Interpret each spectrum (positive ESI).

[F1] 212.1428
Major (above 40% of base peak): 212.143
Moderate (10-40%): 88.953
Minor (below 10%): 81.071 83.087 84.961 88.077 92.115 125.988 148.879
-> Ion formula probably C13H19NNa+. Another ion of the same compound would help confirm this. Eluted at 671 s.

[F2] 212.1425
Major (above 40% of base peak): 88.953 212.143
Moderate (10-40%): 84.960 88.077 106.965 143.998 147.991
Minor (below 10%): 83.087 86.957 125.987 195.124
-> Ion formula probably C13H19NNa+. Another ion of the same compound would help confirm this. Much of the strong signal is not assigned to this ion. Eluted at 660 s.

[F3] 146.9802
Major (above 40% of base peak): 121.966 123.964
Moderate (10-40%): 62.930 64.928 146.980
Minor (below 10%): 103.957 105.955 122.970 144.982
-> Likely inorganic or metal-containing ion. Eluted at 672 s.

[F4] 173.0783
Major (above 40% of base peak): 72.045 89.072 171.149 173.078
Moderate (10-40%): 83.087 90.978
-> The ion is C6H14NaO4+. Another ion of the same compound would help confirm this. Much of the strong signal is not assigned to this ion. Eluted at 674 s.

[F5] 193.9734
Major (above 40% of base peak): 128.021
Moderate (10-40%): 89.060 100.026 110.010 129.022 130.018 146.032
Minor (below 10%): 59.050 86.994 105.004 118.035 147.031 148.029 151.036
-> Formula: undetermined. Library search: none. Eluted at 664 s.

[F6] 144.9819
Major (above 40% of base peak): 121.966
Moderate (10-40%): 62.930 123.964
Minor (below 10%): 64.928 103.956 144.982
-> Likely inorganic or metal-containing ion. Eluted at 661 s.

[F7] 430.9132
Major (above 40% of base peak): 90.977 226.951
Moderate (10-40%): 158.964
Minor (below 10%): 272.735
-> Likely inorganic or metal-containing ion. Eluted at 678 s.

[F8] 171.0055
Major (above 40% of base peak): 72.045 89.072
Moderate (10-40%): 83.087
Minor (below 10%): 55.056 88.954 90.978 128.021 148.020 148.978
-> Formula: undetermined. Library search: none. Eluted at 658 s.

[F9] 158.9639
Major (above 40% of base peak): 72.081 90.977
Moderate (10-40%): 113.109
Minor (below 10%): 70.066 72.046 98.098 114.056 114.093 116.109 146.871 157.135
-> Formula: undetermined. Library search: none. Eluted at 681 s.

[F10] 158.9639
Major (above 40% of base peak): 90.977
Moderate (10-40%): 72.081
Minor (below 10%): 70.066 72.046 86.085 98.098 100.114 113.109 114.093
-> Formula: undetermined. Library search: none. Eluted at 671 s.

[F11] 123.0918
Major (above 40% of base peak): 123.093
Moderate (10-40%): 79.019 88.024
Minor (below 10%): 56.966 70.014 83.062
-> Fragments with one fitting formula: 83.062 C4H7N2+. Formula: undetermined. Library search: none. Eluted at 660 s.

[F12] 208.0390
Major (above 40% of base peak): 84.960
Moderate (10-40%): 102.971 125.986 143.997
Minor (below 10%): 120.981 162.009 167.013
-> Reads as calcium adduct ion (CaC7H10N3O2+). Eluted at 672 s.

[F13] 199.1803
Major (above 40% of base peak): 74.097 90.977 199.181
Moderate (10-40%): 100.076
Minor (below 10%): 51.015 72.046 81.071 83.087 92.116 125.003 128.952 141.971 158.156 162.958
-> Ion formula probably C11H23N2O+. Eluted at 670 s.
Fragment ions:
- 72.046 C3H6NO+
- 74.097 C4H12N+
- 81.071 C6H9+
- 83.087 C6H11+
- 100.076 C5H10NO+ (C6H13N lost)
- 158.156 C9H20NO+ (C2H3N lost)
- 199.181 precursor
Possible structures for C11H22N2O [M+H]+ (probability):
- 3-cyclohexyl-1,1-diethylurea, CCN(CC)C(=O)NC1CCCCC1 (0.49)
- none of these (0.51)

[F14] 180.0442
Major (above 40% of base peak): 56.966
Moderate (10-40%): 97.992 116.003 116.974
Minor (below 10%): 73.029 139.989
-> Reads as calcium adduct ion (CaC6H10N3O+). Eluted at 659 s.

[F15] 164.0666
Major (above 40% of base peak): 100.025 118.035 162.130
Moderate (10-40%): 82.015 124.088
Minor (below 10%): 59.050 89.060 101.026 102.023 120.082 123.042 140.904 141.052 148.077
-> Reads as magnesium adduct ion (MgC6H10N3O+). This scan alone may not settle the call. Eluted at 668 s.

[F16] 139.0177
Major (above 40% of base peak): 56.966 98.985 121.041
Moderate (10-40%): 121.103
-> Reads as calcium adduct ion (CaC4H7N2O+). This scan alone may not settle the call. Eluted at 663 s.

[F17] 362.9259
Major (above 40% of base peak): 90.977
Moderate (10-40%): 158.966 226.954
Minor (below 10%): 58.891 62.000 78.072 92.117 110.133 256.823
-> Reads as salt cluster ion (C5H5O10Na6+). Eluted at 676 s.

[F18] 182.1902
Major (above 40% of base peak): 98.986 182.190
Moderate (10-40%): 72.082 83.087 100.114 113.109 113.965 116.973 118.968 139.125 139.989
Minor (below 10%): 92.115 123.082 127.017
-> The ion is C12H24N+. Eluted at 680 s.

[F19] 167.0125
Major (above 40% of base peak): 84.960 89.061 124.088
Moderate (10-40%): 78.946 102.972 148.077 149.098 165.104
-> Reads as calcium adduct ion (CaC5H7N2O2+). This scan alone may not settle the call. Eluted at 681 s.

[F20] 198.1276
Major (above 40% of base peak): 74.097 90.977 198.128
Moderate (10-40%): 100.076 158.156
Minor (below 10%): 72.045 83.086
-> Fragments with one fitting formula: 74.097 C4H12N+. Formula: undetermined. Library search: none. Eluted at 674 s.

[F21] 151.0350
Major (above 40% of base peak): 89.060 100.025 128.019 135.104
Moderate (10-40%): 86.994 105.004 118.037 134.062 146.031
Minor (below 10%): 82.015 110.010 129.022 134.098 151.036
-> Reads as magnesium adduct ion (MgC5H7N2O2+). This scan alone may not settle the call. Eluted at 673 s.

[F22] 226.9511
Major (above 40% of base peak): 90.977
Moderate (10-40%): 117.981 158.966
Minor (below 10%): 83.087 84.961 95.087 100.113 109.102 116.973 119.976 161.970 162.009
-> Likely inorganic or metal-containing ion. Eluted at 665 s.

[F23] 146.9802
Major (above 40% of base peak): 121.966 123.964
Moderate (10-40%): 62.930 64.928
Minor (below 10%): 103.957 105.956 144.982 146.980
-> Likely inorganic or metal-containing ion. Eluted at 662 s.

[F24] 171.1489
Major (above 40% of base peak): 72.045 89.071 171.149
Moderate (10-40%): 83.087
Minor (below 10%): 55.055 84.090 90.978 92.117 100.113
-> C9H19N2O+; most likely C9H18N2O as [M+H]+. No structure assigned. Eluted at 678 s.
Fragment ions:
- 55.055 C4H7+
- 72.045 C3H6NO+ (C6H13N lost)
- 83.087 C6H11+ (C3H8N2O lost)
- 89.071 C3H9N2O+ (C6H10 lost)
- 171.149 precursor
Possible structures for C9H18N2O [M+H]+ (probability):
- 3-Cyclohexyl-1,1-dimethylurea, CN(C)C(=O)NC1CCCCC1 (0.28)
- none of these (0.72)

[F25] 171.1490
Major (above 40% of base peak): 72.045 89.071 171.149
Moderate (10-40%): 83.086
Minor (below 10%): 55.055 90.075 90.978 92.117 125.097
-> C9H19N2O+; most likely C9H18N2O as [M+H]+. No structure assigned. Eluted at 668 s.
Fragment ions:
- 55.055 C4H7+
- 72.045 C3H6NO+ (C6H13N lost)
- 83.086 C6H11+ (C3H8N2O lost)
- 89.071 C3H9N2O+ (C6H10 lost)
- 171.149 precursor
Possible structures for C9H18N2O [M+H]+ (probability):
- 3-Cyclohexyl-1,1-dimethylurea, CN(C)C(=O)NC1CCCCC1 (0.28)
- none of these (0.72)

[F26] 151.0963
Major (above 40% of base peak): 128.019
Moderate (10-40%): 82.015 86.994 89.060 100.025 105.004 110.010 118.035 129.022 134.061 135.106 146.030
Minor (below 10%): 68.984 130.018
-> The ion is C6H15O4+. Eluted at 658 s.

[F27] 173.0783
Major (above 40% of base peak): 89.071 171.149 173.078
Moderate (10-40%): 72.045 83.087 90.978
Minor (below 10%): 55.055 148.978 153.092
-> The ion is C6H14NaO4+. Another ion of the same compound would help confirm this. Much of the strong signal is not assigned to this ion. Eluted at 664 s.

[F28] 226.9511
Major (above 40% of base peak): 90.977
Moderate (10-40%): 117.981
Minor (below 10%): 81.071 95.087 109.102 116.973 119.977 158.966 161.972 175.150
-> Likely inorganic or metal-containing ion. Eluted at 676 s.

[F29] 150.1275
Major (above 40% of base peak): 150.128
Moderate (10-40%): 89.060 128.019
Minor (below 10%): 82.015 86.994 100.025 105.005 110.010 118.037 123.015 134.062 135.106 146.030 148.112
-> Ion formula probably C10H16N+. This scan alone may not settle the call. Eluted at 669 s.

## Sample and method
Source given for the study: Law enforcement seizures, Powder
Preparation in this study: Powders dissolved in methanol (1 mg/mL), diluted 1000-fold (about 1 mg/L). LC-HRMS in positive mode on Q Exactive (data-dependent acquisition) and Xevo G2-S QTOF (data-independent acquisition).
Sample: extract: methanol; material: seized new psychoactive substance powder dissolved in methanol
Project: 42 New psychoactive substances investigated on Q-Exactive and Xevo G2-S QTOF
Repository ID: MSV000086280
